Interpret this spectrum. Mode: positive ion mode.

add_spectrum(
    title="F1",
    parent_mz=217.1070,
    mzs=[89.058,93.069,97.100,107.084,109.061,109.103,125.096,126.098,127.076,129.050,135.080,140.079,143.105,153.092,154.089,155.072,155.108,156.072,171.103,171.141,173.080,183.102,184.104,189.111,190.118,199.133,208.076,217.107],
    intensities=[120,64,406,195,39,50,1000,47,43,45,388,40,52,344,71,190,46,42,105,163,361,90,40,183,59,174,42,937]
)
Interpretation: C10H17O5+; most likely C10H16O5 as [M+H]+. No structure assigned. Elutes at 4.4 min.
Possible structures for C10H16O5 [M+H]+ (probability): 4-oxosebacic acid, O=C(O)CCCCCC(=O)CCC(=O)O: 15%; none of these: 85%
Assigned peaks: 217.107 = precursor; 173.080 = C8H13O4+ (C2H4O lost); 153.092 = C9H13O2+ (CH2O2 + H2O lost); 135.080 = C9H11O+ (CH6O4 lost); 127.076 = C7H11O2+ (C3H6O3 lost); 125.096 = C8H13O+ (C2H4O4 lost); 97.100 = C7H13+

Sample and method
Species named by the depositors: Homo sapiens
MS platform: maXis
Preparation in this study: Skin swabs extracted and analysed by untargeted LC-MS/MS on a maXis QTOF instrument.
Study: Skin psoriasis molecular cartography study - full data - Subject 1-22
Keywords: Skin, Psoriasis
MassIVE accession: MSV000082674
